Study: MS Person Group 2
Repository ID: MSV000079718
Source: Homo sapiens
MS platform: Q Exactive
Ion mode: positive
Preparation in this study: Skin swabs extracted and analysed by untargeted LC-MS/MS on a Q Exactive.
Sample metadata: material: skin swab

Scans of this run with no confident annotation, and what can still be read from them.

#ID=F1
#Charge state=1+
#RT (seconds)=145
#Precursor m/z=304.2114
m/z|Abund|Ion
85.0662|0.07|
95.0506|0.07|
97.0662|0.07|
99.0444|0.19|C5H7O2+
107.0859|0.09|C8H11+
125.0962|0.14|
127.0755|0.09|C7H11O2+
137.0597|0.76|C8H9O2+
138.0631|0.08|
139.0389|1.00|C7H7O3+
143.1086|0.07|
147.0440|0.11|C9H7O2+
147.1167|0.09|C11H15+
167.0725|0.07|
179.0702|0.15|
181.0496|0.14|
243.1590|0.10|C13H23O4+ (C2H7NO lost)
287.2014|0.14|
$$$$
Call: Best ion formula, uncertain: C15H30NO5+. A better scan would help confirm this. Estimated probability 0.70.

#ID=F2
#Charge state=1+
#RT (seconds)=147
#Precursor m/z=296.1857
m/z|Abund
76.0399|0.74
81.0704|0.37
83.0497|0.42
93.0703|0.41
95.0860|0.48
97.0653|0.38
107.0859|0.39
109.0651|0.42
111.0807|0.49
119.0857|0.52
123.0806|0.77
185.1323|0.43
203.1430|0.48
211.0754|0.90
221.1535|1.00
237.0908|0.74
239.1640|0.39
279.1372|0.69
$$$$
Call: Losses from the precursor: C2H5NO2 to 221.1535. By mass alone: 119.0857 C9H11+, 111.0807 C7H11O+, 109.0651 C7H9O+, 107.0859 C8H11+, 97.0653 C6H9O+, 95.0860 C7H11+, 93.0703 C7H9+, 83.0497 C5H7O+, 81.0704 C6H9+, 76.0399 C2H6NO2+.

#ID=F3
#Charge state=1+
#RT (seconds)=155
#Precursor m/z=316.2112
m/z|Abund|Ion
76.0399|0.53|C2H6NO2+
81.0704|0.32|C6H9+
89.0602|0.67|C4H9O2+
95.0860|0.35|C7H11+
99.0445|0.40|C5H7O2+
107.0870|0.31|
121.1015|0.28|
133.0860|0.39|C6H13O3+
137.0597|1.00|C8H9O2+
149.0596|0.40|C9H9O2+
151.0754|0.72|C9H11O2+
175.0752|0.47|
181.0494|0.43|
223.1690|0.46|C14H23O2+ (C2H7NO3 lost)
263.1640|0.28|C16H23O3+ (2 H2O + NH3 lost)
271.0960|0.38|
281.1790|0.25|
298.2011|0.26|C16H28NO4+ (H2O lost)
$$$$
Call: C16H30NO5+; most likely C16H29NO5 as [M+H]+. No structure assigned. Class: Carboxylic acids and derivatives. Estimated probability 0.80.

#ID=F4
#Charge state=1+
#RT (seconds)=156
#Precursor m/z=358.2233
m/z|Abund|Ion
76.0400|0.59|C2H6NO2+
81.0713|0.32|
86.0969|0.34|C5H12N+
89.0602|0.96|C4H9O2+
93.0704|0.40|C7H9+
95.0860|0.37|C7H11+
99.0445|0.43|C5H7O2+
107.0860|0.32|C8H11+
109.0651|0.37|C7H9O+
125.0963|0.39|
133.0862|0.53|C6H13O3+
135.0806|0.37|
137.0597|0.34|C8H9O2+
153.0910|0.34|C9H13O2+
189.1148|0.48|C12H15NO+•
247.1690|0.91|C16H23O2+
265.1796|1.00|C16H25O3+ (C2H7NO3 lost)
322.2015|0.91|C18H28NO4+ (2 H2O lost)
$$$$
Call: C18H32NO6+; most likely C18H31NO6 as [M+H]+. No structure assigned. Estimated probability 0.84.

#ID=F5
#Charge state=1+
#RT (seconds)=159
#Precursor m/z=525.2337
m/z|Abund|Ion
81.0341|0.05|C5H5O+
121.0648|0.05|C8H9O+
131.0492|0.06|C9H7O+
133.0648|0.20|C9H9O+
137.0597|1.00|C8H9O2+
138.0626|0.10|
151.0389|0.46|C8H7O3+
151.0753|0.11|C9H11O2+
163.0752|0.44|C10H11O2+
164.0788|0.06|
169.0494|0.06|C8H9O4+
175.0754|0.06|C11H11O2+
181.0497|0.05|C9H9O4+
189.0909|0.07|C12H13O2+
203.1067|0.06|C13H15O2+
217.0854|0.05|C13H13O3+
295.1321|0.11|
327.1589|0.13|C20H23O4+
$$$$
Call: [M+H]+ of C26H36O11; a weak lead is Secoisolariciresinol monoglucoside, COc1cc(CC(CO)C(COC2OC(CO)C(O)C(O)C2O)Cc2ccc(O)c(OC)c2)ccc1O or something close to it. Class: Lignan glycosides. Estimated probability 0.51.
Ranked candidates for C26H36O11 [M+H]+: Secoisolariciresinol monoglucoside, COc1cc(CC(CO)C(COC2OC(CO)C(O)C(O)C2O)Cc2ccc(O)c(OC)c2)ccc1O, p=27%; not listed, p=73%

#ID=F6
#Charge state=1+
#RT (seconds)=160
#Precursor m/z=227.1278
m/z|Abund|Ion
76.0399|0.69|
79.0548|0.14|C6H7+
81.0704|0.15|C6H9+
83.0860|0.13|C6H11+
93.0703|0.21|C7H9+
95.0860|0.10|C7H11+
97.0652|0.15|C6H9O+
97.1016|0.31|C7H13+
107.0858|0.31|C8H11+
109.1014|0.30|C8H13+
123.0806|0.11|
125.0962|0.54|
135.1168|0.52|C10H15+ (C2H4O4 lost)
151.1116|0.10|C10H15O+ (C2H4O3 lost)
153.1273|0.23|C10H17O+ (C2H2O3 lost)
189.1119|0.25|C9H17O4+ (C3H2 lost)
209.1536|0.10|
227.1275|1.00|C12H19O4+ precursor
$$$$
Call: C12H19O4+; most likely C12H18O4 as [M+H]+. No structure assigned. Estimated probability 0.79.

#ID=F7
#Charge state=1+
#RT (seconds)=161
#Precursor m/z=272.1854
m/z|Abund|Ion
76.0400|0.57|C2H6NO2+
81.0704|0.59|C6H9+
93.0714|0.19|
95.0496|0.21|C6H7O+
95.0860|1.00|C7H11+
99.0446|0.21|C5H7O2+
107.0860|0.19|C8H11+
109.0664|0.24|
109.1015|0.32|C8H13+
121.1015|0.20|
123.0808|0.22|
123.1185|0.49|
151.1482|0.34|C11H19+
161.1324|0.39|C12H17+
179.1431|0.28|C12H19O+ (C2H7NO3 lost)
197.1564|0.19|
215.1675|0.37|
272.1873|0.38|C14H26NO4+ precursor
$$$$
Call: A weak lead: FA 12:1;O amide of glycine, C14H25NO4, [M+H]+. Estimated probability 0.65.

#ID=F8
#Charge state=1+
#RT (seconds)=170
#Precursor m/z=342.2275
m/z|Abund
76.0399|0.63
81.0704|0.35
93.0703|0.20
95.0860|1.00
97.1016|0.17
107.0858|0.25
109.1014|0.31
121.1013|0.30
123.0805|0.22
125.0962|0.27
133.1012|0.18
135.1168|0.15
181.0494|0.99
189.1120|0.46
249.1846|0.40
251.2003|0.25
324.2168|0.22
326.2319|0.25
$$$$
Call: Losses from the precursor: H2O to 324.2168. By mass alone: 135.1168 C10H15+, 133.1012 C10H13+, 109.1014 C8H13+, 107.0858 C8H11+, 97.1016 C7H13+, 95.0860 C7H11+, 93.0703 C7H9+, 81.0704 C6H9+, 76.0399 C2H6NO2+.

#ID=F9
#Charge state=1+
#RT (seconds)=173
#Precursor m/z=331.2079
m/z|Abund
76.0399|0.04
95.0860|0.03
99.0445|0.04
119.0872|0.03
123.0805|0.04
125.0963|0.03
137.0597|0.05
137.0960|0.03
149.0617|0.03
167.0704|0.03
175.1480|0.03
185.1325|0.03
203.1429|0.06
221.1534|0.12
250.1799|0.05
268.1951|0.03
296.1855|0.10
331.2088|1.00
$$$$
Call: By mass alone: 99.0445 C5H7O2+, 95.0860 C7H11+, 76.0399 C2H6NO2+.

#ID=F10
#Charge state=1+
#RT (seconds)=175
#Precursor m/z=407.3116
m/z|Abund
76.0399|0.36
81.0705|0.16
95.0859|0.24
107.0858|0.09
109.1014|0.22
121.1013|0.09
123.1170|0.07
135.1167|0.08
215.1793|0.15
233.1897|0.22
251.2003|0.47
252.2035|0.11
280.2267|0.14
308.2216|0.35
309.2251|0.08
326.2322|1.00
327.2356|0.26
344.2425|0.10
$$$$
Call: By mass alone: 135.1167 C10H15+, 123.1170 C9H15+, 109.1014 C8H13+, 107.0858 C8H11+, 95.0859 C7H11+, 81.0705 C6H9+, 76.0399 C2H6NO2+. Tentative formulas, best first: C20H43N2O6+, score 0.10.

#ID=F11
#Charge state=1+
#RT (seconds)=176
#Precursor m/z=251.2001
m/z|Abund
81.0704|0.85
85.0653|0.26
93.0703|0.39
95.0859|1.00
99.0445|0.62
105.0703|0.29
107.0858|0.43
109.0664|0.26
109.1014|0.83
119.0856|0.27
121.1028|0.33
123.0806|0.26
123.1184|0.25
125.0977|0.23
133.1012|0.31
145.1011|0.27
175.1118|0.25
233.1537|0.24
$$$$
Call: Tentative formulas, best first: C16H27O2+, score 0.65. Under C16H27O2+: fragment formulas: 133.1012 C10H13+, 119.0856 C9H11+, 109.1014 C8H13+, 107.0858 C8H11+, 105.0703 C8H9+, 99.0445 C5H7O2+, 95.0859 C7H11+, 93.0703 C7H9+, 85.0653 C5H9O+, 81.0704 C6H9+.

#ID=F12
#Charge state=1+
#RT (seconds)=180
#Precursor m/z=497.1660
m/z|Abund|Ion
81.0341|0.03|
109.0288|0.03|
111.0444|0.02|
125.0598|0.05|C7H9O2+
151.0390|1.00|C8H7O3+
152.0423|0.10|
153.0546|0.05|C8H9O3+
169.0495|0.14|C8H9O4+
185.0808|0.15|C9H13O4+
275.0912|0.04|
295.0811|0.08|C14H15O7+
313.0914|0.03|
$$$$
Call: [M+H]+ of C23H28O12; a weak lead is COc1cc(C(=O)OCC2OC(Oc3cc(OC)c(OC)c(OC)c3)C(O)C(O)C2O)ccc1O or something close to it. Class: Tannins. Estimated probability 0.53.
Ranked candidates for C23H28O12 [M+H]+: COc1cc(C(=O)OCC2OC(Oc3cc(OC)c(OC)c(OC)c3)C(O)C(O)C2O)ccc1O, p=53%; not listed, p=47%

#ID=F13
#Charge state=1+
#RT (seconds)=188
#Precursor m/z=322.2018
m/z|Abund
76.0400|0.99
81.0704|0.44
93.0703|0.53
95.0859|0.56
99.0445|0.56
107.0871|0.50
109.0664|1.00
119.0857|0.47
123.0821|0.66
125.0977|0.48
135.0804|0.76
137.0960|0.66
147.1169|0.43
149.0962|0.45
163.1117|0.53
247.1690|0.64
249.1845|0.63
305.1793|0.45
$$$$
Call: By mass alone: 149.0962 C10H13O+, 147.1169 C11H15+, 119.0857 C9H11+, 99.0445 C5H7O2+, 95.0859 C7H11+, 93.0703 C7H9+, 81.0704 C6H9+, 76.0400 C2H6NO2+.

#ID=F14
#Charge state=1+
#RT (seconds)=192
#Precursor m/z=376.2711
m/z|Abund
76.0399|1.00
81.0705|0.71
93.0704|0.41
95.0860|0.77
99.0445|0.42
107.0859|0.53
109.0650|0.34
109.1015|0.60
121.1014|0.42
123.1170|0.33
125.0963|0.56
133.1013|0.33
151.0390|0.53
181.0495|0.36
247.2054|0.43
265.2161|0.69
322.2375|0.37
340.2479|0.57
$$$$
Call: By mass alone: 133.1013 C10H13+, 123.1170 C9H15+, 109.1015 C8H13+, 109.0650 C7H9O+, 107.0859 C8H11+, 99.0445 C5H7O2+, 95.0860 C7H11+, 93.0704 C7H9+, 81.0705 C6H9+, 76.0399 C2H6NO2+.

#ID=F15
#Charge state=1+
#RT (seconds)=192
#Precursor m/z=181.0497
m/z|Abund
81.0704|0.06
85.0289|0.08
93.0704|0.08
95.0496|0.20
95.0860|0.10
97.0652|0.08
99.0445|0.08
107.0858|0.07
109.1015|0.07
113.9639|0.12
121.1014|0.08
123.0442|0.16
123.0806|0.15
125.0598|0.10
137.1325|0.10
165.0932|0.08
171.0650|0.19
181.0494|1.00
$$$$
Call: Ion formula C9H9O4+; adduct and structure open. May be an in-source fragment.

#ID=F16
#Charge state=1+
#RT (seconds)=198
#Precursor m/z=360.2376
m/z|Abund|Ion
76.0399|1.00|C2H6NO2+
81.0704|0.38|C6H9+
83.0861|0.33|C6H11+
93.0703|0.29|C7H9+
95.0860|0.97|C7H11+
107.0494|0.60|C7H7O+
107.0858|0.38|C8H11+
109.1014|0.39|C8H13+
111.0807|0.36|C7H11O+
113.0964|0.34|C7H13O+
121.1013|0.37|
125.0962|0.43|
137.0960|0.31|C9H13O+
185.0597|0.30|C12H9O2+
249.1847|0.58|C16H25O2+
251.2003|0.34|C16H27O2+
279.1944|0.30|
324.2166|0.52|C18H30NO4+ (2 H2O lost)
$$$$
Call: C18H34NO6+; most likely C18H33NO6 as [M+H]+. No structure assigned. Estimated probability 0.87.

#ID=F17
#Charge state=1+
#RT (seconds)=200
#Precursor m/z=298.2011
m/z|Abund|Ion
76.0399|1.00|C2H6NO2+
81.0704|0.45|C6H9+
83.0861|0.29|C6H11+
85.0653|0.50|C5H9O+
93.0704|0.35|C7H9+
95.0860|0.76|C7H11+
99.0445|0.41|C5H7O2+
99.0808|0.31|C6H11O+
107.0495|0.41|C7H7O+
107.0858|0.42|C8H11+
109.1015|0.42|C8H13+
111.0807|0.34|C7H11O+
121.1013|0.74|
177.1636|0.58|C13H21+
187.1480|0.29|C14H19+
205.1585|0.49|C14H21O+ (C2H7NO3 lost)
223.1691|0.53|C14H23O2+ (C2H5NO2 lost)
243.1954|0.31|C14H27O3+ (C2HNO lost)
$$$$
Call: A weak lead: FA 14:2;O amide of glycine, C16H27NO4, [M+H]+. Estimated probability 0.71.

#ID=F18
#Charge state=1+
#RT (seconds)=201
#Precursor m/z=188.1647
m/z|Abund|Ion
97.1016|0.07|C7H13+ (C3H9NO2 lost)
105.0701|0.06|
107.0859|0.07|C8H11+ (C2H11NO2 lost)
109.1015|0.27|C8H13+ (C2H9NO2 lost)
119.0856|0.09|
125.0963|0.08|
127.1119|0.80|C8H15O+ (C2H7NO lost)
128.1153|0.08|
131.0857|0.06|
133.1013|0.09|
147.1169|0.09|
161.1323|0.06|
170.1539|0.31|C10H20NO+ (H2O lost)
171.1169|0.10|
171.1379|1.00|C10H19O2+ (NH3 lost)
172.1413|0.14|
174.1062|0.09|
188.1646|0.42|C10H22NO2+ precursor
$$$$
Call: C10H22NO2+; most likely C10H21NO2 as [M+H]+. No structure assigned. Class: Organonitrogen compounds. Estimated probability 0.76.
Ranked candidates for C10H21NO2 [M+H]+: NAE 8:0, CCCCCCCC(=O)NCCO, p=35%; 2-aminoethyl octanoate, CCCCCCCC(=O)OCCN (in silico), p=4%; not listed, p=61%

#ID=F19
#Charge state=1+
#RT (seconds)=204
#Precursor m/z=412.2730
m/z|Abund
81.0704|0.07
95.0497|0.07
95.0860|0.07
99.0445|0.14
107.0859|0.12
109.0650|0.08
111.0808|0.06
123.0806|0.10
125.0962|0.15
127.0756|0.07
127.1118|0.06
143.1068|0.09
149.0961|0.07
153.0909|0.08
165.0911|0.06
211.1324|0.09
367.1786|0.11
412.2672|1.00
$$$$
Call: By mass alone: 149.0961 C10H13O+, 143.1068 C8H15O2+, 127.1118 C8H15O+, 127.0756 C7H11O2+, 111.0808 C7H11O+, 109.0650 C7H9O+, 107.0859 C8H11+, 99.0445 C5H7O2+, 95.0860 C7H11+, 95.0497 C6H7O+, 81.0704 C6H9+.

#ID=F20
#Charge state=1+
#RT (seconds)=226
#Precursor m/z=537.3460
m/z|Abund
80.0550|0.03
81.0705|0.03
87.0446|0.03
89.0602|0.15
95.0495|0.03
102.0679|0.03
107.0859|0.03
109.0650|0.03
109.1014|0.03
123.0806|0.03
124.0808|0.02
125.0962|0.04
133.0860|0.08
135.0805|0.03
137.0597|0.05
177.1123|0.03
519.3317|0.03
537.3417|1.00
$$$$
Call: By mass alone: 133.0860 C6H13O3+, 109.1014 C8H13+, 109.0650 C7H9O+, 107.0859 C8H11+, 95.0495 C6H7O+, 89.0602 C4H9O2+, 87.0446 C4H7O2+, 81.0705 C6H9+. Commonly read as 133.0860 (polyethylene glycol unit), 89.0602 (polyethylene glycol unit), though other structures fit. Tentative formulas, best first: C27H53O8S+, score 0.11.

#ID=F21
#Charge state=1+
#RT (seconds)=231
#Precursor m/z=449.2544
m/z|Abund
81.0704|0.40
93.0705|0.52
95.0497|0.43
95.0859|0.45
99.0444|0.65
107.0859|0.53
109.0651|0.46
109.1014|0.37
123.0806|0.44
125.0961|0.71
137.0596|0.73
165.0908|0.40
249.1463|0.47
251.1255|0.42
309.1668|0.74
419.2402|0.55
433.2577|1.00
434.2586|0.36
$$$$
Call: By mass alone: 109.1014 C8H13+, 109.0651 C7H9O+, 107.0859 C8H11+, 99.0444 C5H7O2+, 95.0859 C7H11+, 95.0497 C6H7O+, 93.0705 C7H9+, 81.0704 C6H9+.

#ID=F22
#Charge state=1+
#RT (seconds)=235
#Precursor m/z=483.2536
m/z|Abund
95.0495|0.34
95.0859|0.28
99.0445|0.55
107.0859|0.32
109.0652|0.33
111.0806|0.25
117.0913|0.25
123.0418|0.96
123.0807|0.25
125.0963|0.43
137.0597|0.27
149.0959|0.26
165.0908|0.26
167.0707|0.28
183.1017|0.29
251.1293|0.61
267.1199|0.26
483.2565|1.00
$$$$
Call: By mass alone: 117.0913 C6H13O2+, 111.0806 C7H11O+, 109.0652 C7H9O+, 107.0859 C8H11+, 99.0445 C5H7O2+, 95.0859 C7H11+, 95.0495 C6H7O+.

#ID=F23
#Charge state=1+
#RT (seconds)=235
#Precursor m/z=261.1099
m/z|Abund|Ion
81.0704|0.09|C6H9+
83.0504|0.05|
93.0703|0.08|C7H9+
95.0496|0.08|C6H7O+
95.0859|0.08|C7H11+
99.0445|0.18|C5H7O2+
105.0712|0.06|
107.0857|0.07|C8H11+
109.0652|0.08|C7H9O+
109.1017|0.08|C8H13+
119.0858|0.07|C9H11+
123.0817|0.05|
133.1011|0.07|C10H13+
135.0820|0.06|
145.1015|0.08|C11H13+
149.0980|0.06|
167.1428|0.07|
261.1092|1.00|C13H18NaO4+ precursor
$$$$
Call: C13H18NaO4+; most likely C13H18O4 as [M+Na]+. No structure assigned. Class: Benzene and substituted derivatives. Another ion of the same compound would help confirm this. Estimated probability 0.90.

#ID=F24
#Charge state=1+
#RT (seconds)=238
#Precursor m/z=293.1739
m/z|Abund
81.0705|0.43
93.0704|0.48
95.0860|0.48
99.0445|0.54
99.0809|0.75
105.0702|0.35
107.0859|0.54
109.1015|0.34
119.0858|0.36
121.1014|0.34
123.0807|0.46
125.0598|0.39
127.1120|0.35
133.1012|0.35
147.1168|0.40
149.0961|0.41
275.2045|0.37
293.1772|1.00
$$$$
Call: Losses from the precursor: C6H10O4 to 147.1168. Tentative formulas, best first: C17H25O4+, score 0.54. Under C17H25O4+: fragment formulas: 149.0961 C10H13O+, 147.1168 C11H15+, 133.1012 C10H13+, 127.1120 C8H15O+, 125.0598 C7H9O2+, 119.0858 C9H11+, 109.1015 C8H13+, 107.0859 C8H11+, 105.0702 C8H9+, 99.0809 C6H11O+, 99.0445 C5H7O2+, 95.0860 C7H11+, 93.0704 C7H9+, 81.0705 C6H9+. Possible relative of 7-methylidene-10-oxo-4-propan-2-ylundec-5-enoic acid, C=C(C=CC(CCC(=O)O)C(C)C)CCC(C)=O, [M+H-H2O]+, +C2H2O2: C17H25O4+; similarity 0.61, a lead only.

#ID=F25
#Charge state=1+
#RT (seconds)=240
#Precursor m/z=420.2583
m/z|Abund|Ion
83.0860|0.15|C6H11+
95.0860|0.76|C7H11+
97.1016|0.27|C7H13+
107.0859|0.15|C8H11+
109.1015|0.19|C8H13+
125.0962|0.51|
159.1031|0.19|
175.0982|0.14|
189.1119|0.51|C9H17O4+
213.1118|0.22|C11H17O4+
215.1277|0.73|C11H19O4+
227.1275|1.00|C12H19O4+
228.1308|0.16|
229.1434|0.18|C12H21O4+
231.1218|0.18|
245.1380|0.72|C12H21O5+
385.2217|0.86|C20H33O7+ (H2O + NH3 lost)
386.2256|0.26|
$$$$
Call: Best ion formula, uncertain: C20H38NO8+.
